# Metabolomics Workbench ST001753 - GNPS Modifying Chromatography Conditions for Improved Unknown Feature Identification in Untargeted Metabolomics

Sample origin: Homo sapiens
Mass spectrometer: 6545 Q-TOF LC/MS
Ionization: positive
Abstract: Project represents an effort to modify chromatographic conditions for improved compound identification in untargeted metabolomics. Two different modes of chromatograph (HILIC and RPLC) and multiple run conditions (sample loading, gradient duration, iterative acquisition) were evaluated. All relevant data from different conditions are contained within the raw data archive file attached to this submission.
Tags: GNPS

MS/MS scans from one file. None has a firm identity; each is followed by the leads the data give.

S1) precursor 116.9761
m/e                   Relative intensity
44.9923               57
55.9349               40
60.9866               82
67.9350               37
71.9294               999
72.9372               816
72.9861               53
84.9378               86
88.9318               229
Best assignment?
Likely inorganic or metal-containing ion. Estimated probability 0.80.

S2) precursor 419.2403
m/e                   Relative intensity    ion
60.0546               35
70.0522               18
70.0651               129                   C4H8N+
78.9663               16
84.0114               30
112.0867              51                    C5H10N3+
113.1061              20                    C6H13N2+
115.0848              39
116.0709              28                    C5H10NO2+
120.0814              49                    C8H10N+
145.0046              21
157.1046              16
158.0914              112                   C6H12N3O2+
175.1180              334                   C6H15N4O2+
176.1231              40
212.1369              17
217.1308              86
243.0689              28
245.1270              49                    C14H17N2O2+ (C6H14N4O2 lost)
262.1566              16
303.0197              15
305.1582              44
332.1725              41
359.1996              18
373.7642              22
401.2209              33
402.2148              101
419.2390              999                   C20H31N6O4+ (precursor)
What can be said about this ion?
[M+H]+ of C20H30N6O4; probably prolylphenylalanylarginine, NC(N)=NCCCC(NC(=O)C(Cc1ccccc1)NC(=O)C1CCCN1)C(=O)O or a near isomer. Estimated probability 0.74.
Structure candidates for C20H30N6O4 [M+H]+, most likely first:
prolylphenylalanylarginine, NC(N)=NCCCC(NC(=O)C(Cc1ccccc1)NC(=O)C1CCCN1)C(=O)O (74%)
not listed (26%)

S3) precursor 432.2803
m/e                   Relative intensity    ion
45.0342               465                   C2H5O+
87.0444               72                    C4H7O2+
89.0599               999                   C4H9O2+ (piece *CCOCCO)
90.0634               45
133.0857              756                   C6H13O3+ (piece *CCOCCOCCO)
177.1116              215                   C8H17O4+ (piece *CCOCCOCCOCCO)
221.1372              31
415.2518              125                   C18H39O10+ (NH3 lost)
What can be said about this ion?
Likely Nonaethylene glycol, OCCOCCOCCOCCOCCOCCOCCOCCOCCO (C18H38O10, [M+NH4]+). Likely class: Organooxygen compounds. Estimated probability 0.86.
Structure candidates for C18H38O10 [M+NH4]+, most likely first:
Nonaethylene glycol, OCCOCCOCCOCCOCCOCCOCCOCCOCCO (86%)
not listed (14%)

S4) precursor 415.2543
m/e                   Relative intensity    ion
45.0340               845                   C2H5O+
87.0441               42                    C4H7O2+
89.0598               999                   C4H9O2+ (piece *CCOCCO)
133.0855              435                   C6H13O3+ (piece *CCOCCOCCO)
177.1120              76                    C8H17O4+ (piece *CCOCCOCCOCCO)
Annotation?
Likely Nonaethylene glycol, OCCOCCOCCOCCOCCOCCOCCOCCOCCO (C18H38O10, [M+H]+). Estimated probability 0.72.
Structure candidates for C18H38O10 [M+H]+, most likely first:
Nonaethylene glycol, OCCOCCOCCOCCOCCOCCOCCOCCOCCO (72%)
not listed (28%)

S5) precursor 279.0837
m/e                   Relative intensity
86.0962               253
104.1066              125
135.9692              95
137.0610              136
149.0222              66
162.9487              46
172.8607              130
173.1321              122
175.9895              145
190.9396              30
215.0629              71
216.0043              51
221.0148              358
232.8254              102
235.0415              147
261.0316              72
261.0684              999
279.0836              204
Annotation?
Low-mass fragments fit 104.1066 C5H14NO+, 86.0962 C5H12N+. Commonly read as 86.0962 (leucine or isoleucine immonium), though other structures fit.

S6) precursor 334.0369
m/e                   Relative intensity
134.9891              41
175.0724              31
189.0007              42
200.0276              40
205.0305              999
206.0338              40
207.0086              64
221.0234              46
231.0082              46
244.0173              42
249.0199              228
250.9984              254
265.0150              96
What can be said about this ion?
Likely iron adduct ion: FeC14H16NO5+. Estimated probability 0.60.

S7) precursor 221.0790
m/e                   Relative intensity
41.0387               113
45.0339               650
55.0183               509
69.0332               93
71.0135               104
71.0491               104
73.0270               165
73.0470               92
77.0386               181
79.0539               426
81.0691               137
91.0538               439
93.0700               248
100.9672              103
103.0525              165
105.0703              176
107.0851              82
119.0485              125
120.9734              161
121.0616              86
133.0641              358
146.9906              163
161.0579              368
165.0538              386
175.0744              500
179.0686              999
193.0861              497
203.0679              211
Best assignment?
Mass differences fit H2O to 203.0679, C2H2O to 179.0686, C2H4O2 to 161.0579. Low-mass fragments fit 107.0851 C8H11+, 105.0703 C8H9+, 93.0700 C7H9+, 91.0538 C7H7+, 81.0691 C6H9+, 79.0539 C6H7+, 77.0386 C6H5+, 71.0491 C4H7O+, 69.0332 C4H5O+, 55.0183 C3H3O+, 45.0339 C2H5O+, 41.0387 C3H5+. Commonly read as 91.0538 (benzyl or tropylium), though other structures fit.

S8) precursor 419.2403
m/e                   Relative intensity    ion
60.0559               25
70.0652               179                   C4H8N+
112.0866              14
116.0702              18                    C5H10NO2+
120.0804              27                    C8H10N+
130.0973              12
158.0922              29                    C6H12N3O2+
175.1184              390                   C6H15N4O2+
176.1203              12
190.0961              19
217.1326              90                    C13H17N2O+
245.1272              43                    C14H17N2O2+ (C6H14N4O2 lost)
262.1546              23                    C14H20N3O2+ (C6H11N3O2 lost)
305.1587              62
322.1866              28                    C15H24N5O3+ (C5H7NO lost)
332.1708              26                    C16H22N5O3+ (C4H9NO lost)
401.2285              50                    C20H29N6O3+ (H2O lost)
402.2134              91                    C20H28N5O4+ (NH3 lost)
419.2392              999                   C20H31N6O4+ (precursor)
Annotation?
[M+H]+ of C20H30N6O4; probably prolylphenylalanylarginine, NC(N)=NCCCC(NC(=O)C(Cc1ccccc1)NC(=O)C1CCCN1)C(=O)O or a near isomer. Estimated probability 0.76.
Structure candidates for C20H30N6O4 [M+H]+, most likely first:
prolylphenylalanylarginine, NC(N)=NCCCC(NC(=O)C(Cc1ccccc1)NC(=O)C1CCCN1)C(=O)O (76%)
not listed (24%)

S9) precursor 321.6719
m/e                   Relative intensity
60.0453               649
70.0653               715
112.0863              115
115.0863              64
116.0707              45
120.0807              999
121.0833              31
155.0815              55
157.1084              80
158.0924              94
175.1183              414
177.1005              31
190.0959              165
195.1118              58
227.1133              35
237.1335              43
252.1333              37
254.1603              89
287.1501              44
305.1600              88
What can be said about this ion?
Low-mass fragments fit 120.0807 C8H10N+, 115.0863 C5H11N2O+, 112.0863 C5H10N3+, 70.0653 C4H8N+. Commonly read as 120.0807 (phenylalanine immonium), 70.0653 (proline immonium), though other structures fit.

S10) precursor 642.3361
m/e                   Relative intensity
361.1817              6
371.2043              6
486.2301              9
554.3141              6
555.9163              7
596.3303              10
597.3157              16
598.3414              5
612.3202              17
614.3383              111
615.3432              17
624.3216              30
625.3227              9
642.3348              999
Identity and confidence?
Tentative formulas, best first: C38H45FN3O5+ (74% of fragment height). Mass differences fit CO to 614.3383.

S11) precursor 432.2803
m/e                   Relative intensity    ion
45.0339               638                   C2H5O+
87.0436               53                    C4H7O2+
89.0595               999                   C4H9O2+ (piece *CCOCCO)
91.0737               31
131.0703              47                    C6H11O3+
133.0858              716                   C6H13O3+ (piece *CCOCCOCCO)
177.1116              292                   C8H17O4+ (piece *CCOCCOCCOCCO)
221.1364              52
265.1619              32
415.2508              176
What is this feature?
Likely Nonaethylene glycol, OCCOCCOCCOCCOCCOCCOCCOCCOCCO (C18H38O10, [M+NH4]+). Likely class: Organooxygen compounds. Estimated probability 0.84.
Structure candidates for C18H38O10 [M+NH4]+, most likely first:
Nonaethylene glycol, OCCOCCOCCOCCOCCOCCOCCOCCOCCO (84%)
not listed (16%)

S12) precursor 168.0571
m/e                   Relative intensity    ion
42.0343               143                   C2H4N+ (C7H7Cl lost)
56.0498               210                   C3H6N+ (C6H5Cl lost)
92.9646               33
115.0539              844
116.0614              999                   C9H8+•
116.1311              33
117.0578              54
125.0155              89                    C7H6Cl+ (C2H5N lost)
127.0295              70
132.0807              160                   C9H10N+ (HCl lost)
133.0887              208
149.0120              41
151.0304              364                   C9H8Cl+ (NH3 lost)
153.0332              69
168.0567              955                   C9H11ClN+ (precursor)
Identity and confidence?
Ion C9H11ClN+, likely [M+H]+ of C9H10ClN; structure open. Likely class: Benzene and substituted derivatives. Estimated probability 0.74.

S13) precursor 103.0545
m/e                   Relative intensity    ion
44.9921               79
46.9876               31
51.0233               152                   C4H3+ (C4H4 lost)
72.9379               46
77.0385               999                   C6H5+ (C2H2 lost)
103.0544              194                   C8H7+ (precursor)
Which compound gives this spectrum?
Tentative composition C8H7+. Estimated probability 0.81.

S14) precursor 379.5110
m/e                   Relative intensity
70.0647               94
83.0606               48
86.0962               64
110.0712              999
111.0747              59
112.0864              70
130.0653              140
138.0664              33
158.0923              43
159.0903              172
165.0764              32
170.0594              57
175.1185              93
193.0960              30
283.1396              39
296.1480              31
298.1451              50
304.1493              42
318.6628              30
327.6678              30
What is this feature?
Low-mass fragments fit 130.0653 C9H8N+, 112.0864 C5H10N3+, 110.0712 C5H8N3+, 86.0962 C5H12N+, 70.0647 C4H8N+. Commonly read as 110.0712 (histidine immonium), though other structures fit.

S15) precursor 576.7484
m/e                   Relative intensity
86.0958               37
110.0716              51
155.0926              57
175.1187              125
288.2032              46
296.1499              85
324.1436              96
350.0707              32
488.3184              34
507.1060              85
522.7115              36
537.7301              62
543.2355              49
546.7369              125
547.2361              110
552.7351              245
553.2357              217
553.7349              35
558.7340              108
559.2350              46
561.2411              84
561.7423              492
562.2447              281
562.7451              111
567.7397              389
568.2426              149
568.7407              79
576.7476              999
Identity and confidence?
Mass differences fit CH2O to 546.7369. Low-mass fragments fit 155.0926 C6H11N4O+, 86.0958 C5H12N+.
